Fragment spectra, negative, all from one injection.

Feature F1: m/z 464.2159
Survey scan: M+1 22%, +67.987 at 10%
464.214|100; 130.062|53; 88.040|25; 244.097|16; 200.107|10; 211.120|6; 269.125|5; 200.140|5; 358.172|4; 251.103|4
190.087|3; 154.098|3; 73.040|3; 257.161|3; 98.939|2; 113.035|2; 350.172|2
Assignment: No confident match or formula. It comes off at 5.6 min. Energy setting: 35.

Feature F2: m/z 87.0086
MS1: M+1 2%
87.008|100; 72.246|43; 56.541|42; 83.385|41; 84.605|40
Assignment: Best ion formula, uncertain: C3H3O3-. Possibly formed in the source. Much of the strong signal is not assigned to this ion. It comes off at 5.6 min. Energy setting: 35.

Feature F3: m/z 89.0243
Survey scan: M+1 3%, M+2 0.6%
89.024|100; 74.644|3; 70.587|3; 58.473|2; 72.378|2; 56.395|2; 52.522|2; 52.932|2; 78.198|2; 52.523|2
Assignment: The ion is C3H5O3-. A better scan would help confirm this. It comes off at 5.6 min. Energy setting: 35.

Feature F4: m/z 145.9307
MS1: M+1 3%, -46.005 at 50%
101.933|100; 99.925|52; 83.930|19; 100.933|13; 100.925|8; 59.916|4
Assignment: Likely inorganic or metal-containing ion. Estimated probability 0.80. It comes off at 5.6 min. Energy setting: 35.

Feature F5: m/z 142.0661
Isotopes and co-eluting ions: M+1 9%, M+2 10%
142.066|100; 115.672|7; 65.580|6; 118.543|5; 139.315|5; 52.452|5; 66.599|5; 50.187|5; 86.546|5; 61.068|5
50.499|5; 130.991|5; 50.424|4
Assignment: The ion is C10H8N-. Possibly formed in the source. It comes off at 5.6 min. Energy setting: 35.

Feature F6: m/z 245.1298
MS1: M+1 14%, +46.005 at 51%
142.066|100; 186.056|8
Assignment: [M-H]- of C14H18N2O2, probably Hypaphorine, C[N+](C)(C)C(Cc1c[nH]c2ccccc12)C(=O)O. Estimated probability 0.79. It comes off at 5.6 min. Energy setting: 35.
Ranked candidates: 0.79 Hypaphorine, C[N+](C)(C)C(Cc1c[nH]c2ccccc12)C(=O)O as [M-H]-; 0.09 3-(1H-indol-3-yl)-2-(propylamino)propanoic acid, CCCNC(Cc1c[nH]c2ccccc12)C(=O)O as [M-H]-; 0.12 none of these
Fragment ions: 186.056 C11H8NO2- (*C(Cc1c[nH]c2ccccc12)C(=O)O); 142.066 C10H8N-

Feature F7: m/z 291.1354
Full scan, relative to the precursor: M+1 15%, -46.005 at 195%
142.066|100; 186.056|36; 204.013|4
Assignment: The ion is C15H19N2O4-. A better scan would help confirm this. Estimated probability 0.92. It comes off at 5.6 min. Energy setting: 35.
Fragment ions: 186.056 C11H8NO2-; 142.066 C10H8N-

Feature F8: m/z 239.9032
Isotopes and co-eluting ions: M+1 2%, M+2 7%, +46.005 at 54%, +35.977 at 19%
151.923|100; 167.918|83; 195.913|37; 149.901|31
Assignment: Likely inorganic or metal-containing ion. Estimated probability 0.80. It comes off at 5.6 min. Energy setting: 35.

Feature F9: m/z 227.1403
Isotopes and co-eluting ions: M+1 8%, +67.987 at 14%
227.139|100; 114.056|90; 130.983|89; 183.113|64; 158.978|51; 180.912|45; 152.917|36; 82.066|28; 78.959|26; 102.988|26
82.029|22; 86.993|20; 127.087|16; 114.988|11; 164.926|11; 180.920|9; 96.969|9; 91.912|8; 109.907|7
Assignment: Tentatively Leucylproline, CC(C)CC(N)C(=O)N1CCCC1C(=O)O or a related isomer (C11H20N2O3, [M-H]-). It comes off at 5.6 min. Energy setting: 35.

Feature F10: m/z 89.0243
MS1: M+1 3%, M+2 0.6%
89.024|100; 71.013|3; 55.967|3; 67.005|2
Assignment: Likely formula C3H6O3 ([M-H]-, ion C3H5O3-). It comes off at 5.7 min. Energy setting: 35.

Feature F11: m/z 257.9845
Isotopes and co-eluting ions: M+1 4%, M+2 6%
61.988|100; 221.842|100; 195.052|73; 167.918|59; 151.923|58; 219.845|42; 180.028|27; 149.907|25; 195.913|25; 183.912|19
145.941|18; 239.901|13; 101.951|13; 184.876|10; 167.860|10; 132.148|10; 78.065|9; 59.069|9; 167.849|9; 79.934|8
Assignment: Likely inorganic or metal-containing ion. Estimated probability 0.80. It comes off at 5.7 min. Energy setting: 35.

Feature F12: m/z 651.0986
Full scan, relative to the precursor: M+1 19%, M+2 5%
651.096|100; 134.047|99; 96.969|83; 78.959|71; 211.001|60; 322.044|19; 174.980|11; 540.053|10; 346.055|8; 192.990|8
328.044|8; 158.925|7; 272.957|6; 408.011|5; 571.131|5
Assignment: Likely formula C19H26N8O14P2 ([M-H]-, ion C19H25N8O14P2-). Class: Pyrimidine nucleotides. Estimated probability 0.99. It comes off at 5.7 min. Energy setting: 35.
Ranked candidates for C19H26N8O14P2 [M-H]-: 0.17 Nc1ccn(C2OC(COP(=O)(O)OC3C(CO)OC(n4cnc5c(N)ncnc54)C3O)C(OP(=O)(O)O)C2O)c(=O)n1; 0.06 Nc1ccn(C2OC(COP(=O)(O)OC3C(COP(=O)(O)O)OC(n4cnc5c(N)ncnc54)C3O)C(O)C2O)c(=O)n1; 0.05 Nc1ccn(C2OC(CO)C(OP(=O)(O)OCC3OC(n4cnc5c(N)ncnc54)C(O)C3OP(=O)(O)O)C2O)c(=O)n1 (in silico); 0.04 Nc1ccn(C2OC(COP(=O)(O)OC3C(CO)OC(n4cnc5c(N)ncnc54)C3OP(=O)(O)O)C(O)C2O)c(=O)n1; 0.68 none of these
Fragment ions: 651.096 C19H25N8O14P2- (precursor); 571.131 C19H24N8O11P-; 540.053 C15H20N5O13P2-; 192.990 C5H6O6P-; 134.047 C5H4N5-; 96.969 H2O4P-; 78.959 O3P-

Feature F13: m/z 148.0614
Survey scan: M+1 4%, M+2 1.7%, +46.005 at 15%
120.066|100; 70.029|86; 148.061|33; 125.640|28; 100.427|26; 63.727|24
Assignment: Best ion formula, uncertain: C5H10NO4-. Estimated probability 0.64. It comes off at 5.7 min. Energy setting: 35.
Ranked candidates for C5H11NO4 [M-H]-: 0.19 N-[1,3-dihydroxy-2-(hydroxymethyl)propan-2-yl]formamide, O=CNC(CO)(CO)CO; 0.04 N-(2,3,4-trihydroxybutyl)formamide, O=CNCC(O)C(O)CO; 0.77 none of these
Fragment ions: 148.061 C5H10NO4- (precursor); 120.066 C4H10NO3-; 70.029 C3H4NO-

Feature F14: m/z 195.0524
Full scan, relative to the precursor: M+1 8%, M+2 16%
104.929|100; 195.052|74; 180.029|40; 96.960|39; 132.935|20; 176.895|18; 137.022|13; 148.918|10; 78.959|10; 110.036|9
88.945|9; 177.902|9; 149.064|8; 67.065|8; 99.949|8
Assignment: Best ion formula, uncertain: C7H7N4O3-. A better scan would help confirm this. Much of the strong signal is not assigned to this ion. It comes off at 5.7 min. Energy setting: 35.

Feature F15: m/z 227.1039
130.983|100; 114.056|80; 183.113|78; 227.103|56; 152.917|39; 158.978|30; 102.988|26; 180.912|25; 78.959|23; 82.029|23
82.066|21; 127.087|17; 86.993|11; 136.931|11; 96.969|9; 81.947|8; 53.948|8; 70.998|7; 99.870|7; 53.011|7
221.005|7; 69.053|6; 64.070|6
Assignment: Likely formula C10H16N2O4 ([M-H]-, ion C10H15N2O4-). The spectrum may be mixed. It comes off at 5.7 min. Energy setting: 35.

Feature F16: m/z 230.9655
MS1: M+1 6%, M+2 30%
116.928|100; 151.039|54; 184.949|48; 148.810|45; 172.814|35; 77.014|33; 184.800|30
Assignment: Likely inorganic or metal-containing ion. Estimated probability 0.65. It comes off at 5.7 min. Energy setting: 35.

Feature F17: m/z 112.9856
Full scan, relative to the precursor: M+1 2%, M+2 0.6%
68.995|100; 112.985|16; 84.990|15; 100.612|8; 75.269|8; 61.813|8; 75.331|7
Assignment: [M-H]- of C2HF3O2, probably Trifluoroacetic acid, O=C(O)C(F)(F)F. Estimated probability 0.81. It comes off at 5.7 min. Energy setting: 35.
Ranked candidates for C2HF3O2 [M-H]-: 0.81 Trifluoroacetic acid, O=C(O)C(F)(F)F; 0.19 none of these
Fragment ions: 112.985 C2F3O2- (precursor); 84.990 CF3O-; 68.995 CF3-

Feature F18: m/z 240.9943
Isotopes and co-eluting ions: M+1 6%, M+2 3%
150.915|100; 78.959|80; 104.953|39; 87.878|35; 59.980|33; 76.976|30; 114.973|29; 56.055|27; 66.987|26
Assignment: Likely inorganic or metal-containing ion. Estimated probability 0.80. It comes off at 5.7 min. Energy setting: 35.

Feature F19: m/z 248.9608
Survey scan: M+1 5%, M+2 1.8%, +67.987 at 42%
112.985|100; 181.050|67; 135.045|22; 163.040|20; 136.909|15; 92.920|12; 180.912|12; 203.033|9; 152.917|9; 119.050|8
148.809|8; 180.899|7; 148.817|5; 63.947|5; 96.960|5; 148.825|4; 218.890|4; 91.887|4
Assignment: Likely inorganic or metal-containing ion. Estimated probability 0.80. It comes off at 5.7 min. Energy setting: 35.

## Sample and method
Species: Homo sapiens
Mass spectrometer: Thermo Fusion Tribrid Orbitrap
Preparation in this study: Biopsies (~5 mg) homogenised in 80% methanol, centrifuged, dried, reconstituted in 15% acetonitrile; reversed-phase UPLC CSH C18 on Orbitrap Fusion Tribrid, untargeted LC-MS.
This injection: material: colon biopsy; treatment: after FMT-AID; clinical group: ulcerative colitis; factor: Post-FMT; sample source: Biopsy
Dataset: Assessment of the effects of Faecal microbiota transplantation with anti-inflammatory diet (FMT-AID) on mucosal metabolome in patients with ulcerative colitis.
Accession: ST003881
